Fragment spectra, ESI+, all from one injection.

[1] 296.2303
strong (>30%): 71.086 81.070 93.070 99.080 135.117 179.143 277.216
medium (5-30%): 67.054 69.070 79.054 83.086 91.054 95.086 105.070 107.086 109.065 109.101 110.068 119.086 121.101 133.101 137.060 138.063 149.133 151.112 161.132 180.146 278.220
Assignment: Ion C18H31O3+, likely [M+H]+ of C18H30O3; structure open. What was isolated is the M+1 isotope of that ion. RT = 6.7 min

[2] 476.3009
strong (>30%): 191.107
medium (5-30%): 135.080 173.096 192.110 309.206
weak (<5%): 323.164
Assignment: Likely CCCCOCCOCC(O)COc1ccc(C(C)(C)c2ccc(OCC3CO3)cc2)cc1 (C27H38O6, [M+NH4]+). Likely class: Benzene and substituted derivatives. RT = 6.7 min.
Ranked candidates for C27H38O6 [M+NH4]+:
- CCCCOCCOCC(O)COc1ccc(C(C)(C)c2ccc(OCC3CO3)cc2)cc1: 0.78
- other: 0.22
Assigned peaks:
- 135.080 C9H11O+
- 173.096 C12H13O+
- 191.107 C12H15O2+ (*C(C)(C)c1ccc(OCC2CO2)cc1)
- 309.206 C18H29O4+ (*C(C)(C)c1ccc(OCC(O)COCCOCCCC)cc1)

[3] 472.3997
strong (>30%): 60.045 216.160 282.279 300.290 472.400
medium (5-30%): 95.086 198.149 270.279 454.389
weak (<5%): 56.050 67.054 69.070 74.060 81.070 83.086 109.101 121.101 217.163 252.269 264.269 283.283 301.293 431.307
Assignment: A weak lead: Cer 27:1;O4, C27H53NO5, [M+H]+. RT = 6.7 min.
Assigned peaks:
- 60.045 C2H6NO+
- 69.070 C5H9+
- 74.060 C3H8NO+
- 81.070 C6H9+
- 83.086 C6H11+
- 95.086 C7H11+
- 198.149 C11H20NO2+
- 216.160 C11H22NO3+
- 252.269 C17H34N+
- 264.269 C18H34N+
- 270.279 C17H36NO+
- 282.279 C18H36NO+
- 300.290 C18H38NO2+
- 454.389 C27H52NO4+ (loss of H2O)
- 472.400 C27H54NO5+ precursor

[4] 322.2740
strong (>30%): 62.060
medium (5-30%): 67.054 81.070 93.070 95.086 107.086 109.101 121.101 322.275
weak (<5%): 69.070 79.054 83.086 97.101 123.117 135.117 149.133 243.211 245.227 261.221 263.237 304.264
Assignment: A weak lead: NAE 18:3, C20H35NO2, [M+H]+. RT = 6.7 min.
Assigned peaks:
- 62.060 C2H8NO+
- 67.054 C5H7+
- 69.070 C5H9+
- 81.070 C6H9+
- 83.086 C6H11+
- 93.070 C7H9+
- 95.086 C7H11+
- 107.086 C8H11+
- 109.101 C8H13+
- 135.117 C10H15+
- 261.221 C18H29O+ (loss of C2H7NO)
- 322.275 C20H36NO2+ precursor

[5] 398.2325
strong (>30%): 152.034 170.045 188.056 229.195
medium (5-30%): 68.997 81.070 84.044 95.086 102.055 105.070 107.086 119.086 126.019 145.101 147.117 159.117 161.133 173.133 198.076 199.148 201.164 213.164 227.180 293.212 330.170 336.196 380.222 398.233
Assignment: Ion C24H32NO4+, likely [M+H]+ of C24H31NO4; structure open. RT = 6.7 min.
Ranked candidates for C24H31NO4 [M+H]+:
- Altercrasin E, CC=CC1C=C2C=CC3CC(C)CCC3C2(C)C(=O)C12C(=O)NC(C(C)O)C2=O: 0.15
- CC=CC=CC1C=CC2CC(C)C=CC2C1(C)C(O)=C1C(=O)NC(C(C)O)C1=O (in silico): 0.10
- other: 0.75
Assigned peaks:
- 68.997 C3HO2+
- 81.070 C6H9+
- 84.044 C4H6NO+
- 95.086 C7H11+
- 102.055 C4H8NO2+
- 105.070 C8H9+
- 107.086 C8H11+
- 119.086 C9H11+
- 126.019 C5H4NO3+
- 145.101 C11H13+
- 147.117 C11H15+
- 152.034 C7H6NO3+
- 159.117 C12H15+
- 161.133 C12H17+
- 170.045 C7H8NO4+
- 173.133 C13H17+
- 198.076 C9H12NO4+
- 199.148 C15H19+
- 201.164 C15H21+
- 213.164 C16H21+
- 227.180 C17H23+
- 229.195 C17H25+
- 293.212 C18H29O3+
- 330.170 C19H24NO4+ (loss of C5H8)
- 336.196 C22H26NO2+ (loss of C2H6O2)
- 380.222 C24H30NO3+ (loss of H2O)
- 398.233 C24H32NO4+ precursor

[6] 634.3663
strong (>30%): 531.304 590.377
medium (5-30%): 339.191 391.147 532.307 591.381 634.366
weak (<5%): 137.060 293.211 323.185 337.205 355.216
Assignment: Best ion formula, uncertain: C31H53N3NaO9+. Another ion of the same compound would help confirm this. RT = 6.7 min.
Assigned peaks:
- 137.060 C8H9O2+
- 293.211 C18H29O3+
- 339.191 C17H27N2O5+
- 391.147 C17H24N2NaO7+
- 531.304 C27H44N2NaO7+
- 590.377 C30H53N3NaO7+ (loss of CO2)
- 634.366 C31H53N3NaO9+ precursor

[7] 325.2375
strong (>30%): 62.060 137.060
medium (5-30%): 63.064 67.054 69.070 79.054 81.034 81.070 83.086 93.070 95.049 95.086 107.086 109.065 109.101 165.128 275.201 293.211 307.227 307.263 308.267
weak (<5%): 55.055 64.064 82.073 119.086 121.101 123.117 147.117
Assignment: Ion C19H33O4+, likely [M+H]+ of C19H32O4; structure open. RT = 6.7 min.
Assigned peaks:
- 67.054 C5H7+
- 69.070 C5H9+
- 79.054 C6H7+
- 81.034 C5H5O+
- 81.070 C6H9+
- 83.086 C6H11+
- 93.070 C7H9+
- 95.049 C6H7O+
- 95.086 C7H11+
- 107.086 C8H11+
- 109.065 C7H9O+
- 109.101 C8H13+
- 137.060 C8H9O2+
- 165.128 C11H17O+
- 275.201 C18H27O2+ (loss of CH6O2)
- 293.211 C18H29O3+ (loss of CH4O)
- 307.227 C19H31O3+ (loss of H2O)

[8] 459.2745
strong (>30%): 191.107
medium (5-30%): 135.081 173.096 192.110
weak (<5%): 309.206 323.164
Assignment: Likely CCCCOCCOCC(O)COc1ccc(C(C)(C)c2ccc(OCC3CO3)cc2)cc1 (C27H38O6, [M+H]+). RT = 6.7 min.
Ranked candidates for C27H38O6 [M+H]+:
- CCCCOCCOCC(O)COc1ccc(C(C)(C)c2ccc(OCC3CO3)cc2)cc1: 0.71
- other: 0.29
Assigned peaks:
- 135.081 C9H11O+
- 173.096 C12H13O+
- 191.107 C12H15O2+ (*C(C)(C)c1ccc(OCC2CO2)cc1)
- 309.206 C18H29O4+ (*C(C)(C)c1ccc(OCC(O)COCCOCCCC)cc1)

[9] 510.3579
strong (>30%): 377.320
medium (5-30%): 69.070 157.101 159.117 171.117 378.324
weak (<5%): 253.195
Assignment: Best ion formula, uncertain: C32H48NO4+. RT = 6.7 min.
Assigned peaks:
- 69.070 C5H9+
- 157.101 C12H13+
- 159.117 C12H15+
- 171.117 C13H15+
- 377.320 C28H41+

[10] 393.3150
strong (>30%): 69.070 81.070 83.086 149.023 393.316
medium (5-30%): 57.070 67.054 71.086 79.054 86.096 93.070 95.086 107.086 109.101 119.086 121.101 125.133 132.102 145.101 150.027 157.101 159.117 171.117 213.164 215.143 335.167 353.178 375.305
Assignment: Fragments with one fitting formula: 171.117 C13H15+, 159.117 C12H15+, 157.101 C12H13+, 145.101 C11H13+, 132.102 C6H14NO2+, 125.133 C9H17+, 119.086 C9H11+, 109.101 C8H13+, 107.086 C8H11+, 95.086 C7H11+, 93.070 C7H9+, 86.096 C5H12N+, 83.086 C6H11+, 81.070 C6H9+, 79.054 C6H7+, 71.086 C5H11+, 69.070 C5H9+, 67.054 C5H7+, 57.070 C4H9+. Possible markers: 86.096 (leucine or isoleucine immonium). RT = 6.7 min

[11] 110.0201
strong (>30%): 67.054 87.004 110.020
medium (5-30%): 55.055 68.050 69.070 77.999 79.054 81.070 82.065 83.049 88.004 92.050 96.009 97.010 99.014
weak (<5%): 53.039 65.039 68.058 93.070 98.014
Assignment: Unknown. RT = 6.7 min

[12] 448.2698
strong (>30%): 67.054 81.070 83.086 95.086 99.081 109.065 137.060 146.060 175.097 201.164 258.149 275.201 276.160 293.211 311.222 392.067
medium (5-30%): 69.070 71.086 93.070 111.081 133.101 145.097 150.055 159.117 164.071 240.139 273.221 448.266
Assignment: Best ion formula, uncertain: C25H38NO6+. RT = 6.8 min.
Assigned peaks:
- 67.054 C5H7+
- 69.070 C5H9+
- 71.086 C5H11+
- 81.070 C6H9+
- 83.086 C6H11+
- 93.070 C7H9+
- 95.086 C7H11+
- 99.081 C6H11O+
- 109.065 C7H9O+
- 111.081 C7H11O+
- 133.101 C10H13+
- 137.060 C8H9O2+
- 146.060 C9H8NO+
- 150.055 C8H8NO2+
- 159.117 C12H15+
- 164.071 C9H10NO2+
- 175.097 C8H15O4+
- 201.164 C15H21+
- 240.139 C16H18NO+
- 258.149 C16H20NO2+
- 273.221 C19H29O+
- 275.201 C18H27O2+
- 276.160 C16H22NO3+
- 293.211 C18H29O3+
- 311.222 C18H31O4+
- 448.266 C25H38NO6+ precursor

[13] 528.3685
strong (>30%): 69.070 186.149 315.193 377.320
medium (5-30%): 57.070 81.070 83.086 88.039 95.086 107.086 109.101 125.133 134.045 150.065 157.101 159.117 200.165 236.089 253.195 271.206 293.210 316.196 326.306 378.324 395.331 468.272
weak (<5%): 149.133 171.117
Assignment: Best ion formula, uncertain: C32H50NO5+. Another ion of the same compound would help confirm this. RT = 6.8 min.
Assigned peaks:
- 57.070 C4H9+
- 69.070 C5H9+
- 81.070 C6H9+
- 83.086 C6H11+
- 88.039 C3H6NO2+
- 95.086 C7H11+
- 107.086 C8H11+
- 109.101 C8H13+
- 125.133 C9H17+
- 134.045 C4H8NO4+
- 149.133 C11H17+
- 157.101 C12H13+
- 159.117 C12H15+
- 171.117 C13H15+
- 186.149 C10H20NO2+
- 200.165 C11H22NO2+
- 253.195 C19H25+
- 271.206 C19H27O+
- 326.306 C20H40NO2+
- 377.320 C28H41+
- 395.331 C28H43O+

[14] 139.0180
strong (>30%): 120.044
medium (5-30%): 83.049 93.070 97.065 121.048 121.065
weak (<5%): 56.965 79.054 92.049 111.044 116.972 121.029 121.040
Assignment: Likely calcium adduct ion: CaC4H7N2O+. This scan alone may not settle the call. RT = 6.8 min

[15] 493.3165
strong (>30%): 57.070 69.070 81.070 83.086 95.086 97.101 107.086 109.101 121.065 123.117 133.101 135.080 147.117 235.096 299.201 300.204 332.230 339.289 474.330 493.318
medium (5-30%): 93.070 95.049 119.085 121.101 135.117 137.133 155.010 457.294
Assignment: Ion C28H45O7+, likely [M+H]+ of C28H44O7; structure open. RT = 6.8 min.
Assigned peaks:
- 57.070 C4H9+
- 69.070 C5H9+
- 81.070 C6H9+
- 83.086 C6H11+
- 93.070 C7H9+
- 95.049 C6H7O+
- 95.086 C7H11+
- 97.101 C7H13+
- 107.086 C8H11+
- 109.101 C8H13+
- 119.085 C9H11+
- 121.065 C8H9O+
- 123.117 C9H15+
- 133.101 C10H13+
- 135.080 C9H11O+
- 135.117 C10H15+
- 137.133 C10H17+
- 147.117 C11H15+
- 235.096 C13H15O4+
- 299.201 C20H27O2+
- 339.289 C21H39O3+
- 457.294 C28H41O5+ (loss of 2 H2O)
- 493.318 C28H45O7+ precursor

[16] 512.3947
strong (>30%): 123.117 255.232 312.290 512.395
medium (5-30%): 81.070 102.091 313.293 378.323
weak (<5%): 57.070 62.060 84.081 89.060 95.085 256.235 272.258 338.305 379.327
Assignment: Ion C29H54NO6+, likely [M+H]+ of C29H53NO6; structure open. RT = 6.8 min.
Ranked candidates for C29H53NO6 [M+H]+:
- CCCCCCCCCCCCCC(=O)OCCN1C(C)(C)CC(OC(=O)CCC(=O)O)CC1(C)C (in silico): 0.17
- other: 0.83
Assigned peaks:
- 81.070 C6H9+
- 84.081 C5H10N+
- 102.091 C5H12NO+
- 123.117 C9H15+
- 255.232 C16H31O2+
- 312.290 C19H38NO2+
- 338.305 C21H40NO2+
- 512.395 C29H54NO6+ precursor

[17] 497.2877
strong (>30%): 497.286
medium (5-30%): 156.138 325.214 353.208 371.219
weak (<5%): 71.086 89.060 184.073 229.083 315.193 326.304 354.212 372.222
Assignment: Ion C28H42NaO6+, likely [M+Na]+ of C28H42O6; structure open. Likely class: Prenol lipids. RT = 6.8 min.
Assigned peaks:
- 229.083 C12H14NaO3+
- 315.193 C18H28NaO3+
- 325.214 C20H30NaO2+
- 353.208 C21H30NaO3+
- 371.219 C21H32NaO4+
- 497.286 C28H42NaO6+ precursor

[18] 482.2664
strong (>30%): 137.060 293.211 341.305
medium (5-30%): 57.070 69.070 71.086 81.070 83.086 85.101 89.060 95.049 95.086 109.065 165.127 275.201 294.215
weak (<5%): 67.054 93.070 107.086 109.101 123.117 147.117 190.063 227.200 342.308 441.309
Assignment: Ion C27H36N3O5+, likely [M+H]+ of C27H35N3O5; structure open. This scan alone may not settle the call. RT = 6.9 min.
Assigned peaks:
- 57.070 C4H9+
- 67.054 C5H7+
- 69.070 C5H9+
- 71.086 C5H11+
- 81.070 C6H9+
- 83.086 C6H11+
- 85.101 C6H13+
- 95.049 C6H7O+
- 95.086 C7H11+
- 107.086 C8H11+
- 109.065 C7H9O+
- 109.101 C8H13+
- 137.060 C8H9O2+
- 165.127 C11H17O+
- 275.201 C18H27O2+
- 293.211 C18H29O3+

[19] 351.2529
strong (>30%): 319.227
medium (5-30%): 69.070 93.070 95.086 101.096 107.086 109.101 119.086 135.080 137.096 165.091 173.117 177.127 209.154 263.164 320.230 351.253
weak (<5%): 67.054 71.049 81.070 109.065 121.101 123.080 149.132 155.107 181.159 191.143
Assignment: Ion C21H35O4+, likely [M+H]+ of C21H34O4; structure open. RT = 6.9 min.
Assigned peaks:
- 67.054 C5H7+
- 69.070 C5H9+
- 71.049 C4H7O+
- 81.070 C6H9+
- 93.070 C7H9+
- 95.086 C7H11+
- 101.096 C6H13O+
- 107.086 C8H11+
- 109.101 C8H13+
- 119.086 C9H11+
- 135.080 C9H11O+
- 137.096 C9H13O+
- 155.107 C9H15O2+
- 165.091 C10H13O2+
- 173.117 C9H17O3+
- 177.127 C12H17O+
- 209.154 C13H21O2+
- 263.164 C16H23O3+ (loss of C5H12O)
- 319.227 C20H31O3+ (loss of CH4O)
- 351.253 C21H35O4+ precursor

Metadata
Sample origin: Alternaria
Mass spectrometer: Q Exactive
Time: 3 weeks
Material: fungal culture extract
Method: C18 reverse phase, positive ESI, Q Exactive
Extract: ethyl acetate
Project: Chemical and Genetic Fungal Diversity
Tags: LCMS, ALTERNARIA
Repository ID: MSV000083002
